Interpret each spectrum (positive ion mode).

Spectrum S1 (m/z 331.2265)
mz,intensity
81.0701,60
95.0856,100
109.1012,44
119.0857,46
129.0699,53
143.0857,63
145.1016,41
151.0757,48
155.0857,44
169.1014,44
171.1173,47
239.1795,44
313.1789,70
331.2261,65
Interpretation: Small ions: 171.1173 C13H15+, 169.1014 C13H13+, 155.0857 C12H11+, 151.0757 C9H11O2+, 143.0857 C11H11+, 129.0699 C10H9+, 119.0857 C9H11+, 109.1012 C8H13+, 95.0856 C7H11+, 81.0701 C6H9+. It comes off at 9.5 min.

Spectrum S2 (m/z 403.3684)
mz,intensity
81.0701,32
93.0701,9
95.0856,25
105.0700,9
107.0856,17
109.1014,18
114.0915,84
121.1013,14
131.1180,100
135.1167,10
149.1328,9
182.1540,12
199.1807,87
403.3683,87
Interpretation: Small ions: 149.1328 C11H17+, 135.1167 C10H15+, 131.1180 C6H15N2O+, 114.0915 C6H12NO+, 109.1014 C8H13+, 107.0856 C8H11+, 105.0700 C8H9+, 95.0856 C7H11+, 93.0701 C7H9+, 81.0701 C6H9+. It comes off at 9.8 min.

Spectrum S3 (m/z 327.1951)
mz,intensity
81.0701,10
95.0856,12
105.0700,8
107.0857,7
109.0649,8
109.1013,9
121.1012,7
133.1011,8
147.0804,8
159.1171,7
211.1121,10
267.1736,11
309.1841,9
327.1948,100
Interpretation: Small ions: 159.1171 C12H15+, 109.1013 C8H13+, 109.0649 C7H9O+, 107.0857 C8H11+, 105.0700 C8H9+, 95.0856 C7H11+, 81.0701 C6H9+. It comes off at 9.9 min.

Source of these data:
Source given for the study: environmental samples
Acquired on: Q Exactive
Study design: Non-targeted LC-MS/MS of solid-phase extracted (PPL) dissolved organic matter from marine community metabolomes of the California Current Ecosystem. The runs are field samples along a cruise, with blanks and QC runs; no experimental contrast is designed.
Material: seawater dissolved organic matter
Extract: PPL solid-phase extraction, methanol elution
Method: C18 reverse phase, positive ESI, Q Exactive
Latitude and longitude as deposited: 34.85 N, 121.53 W
Data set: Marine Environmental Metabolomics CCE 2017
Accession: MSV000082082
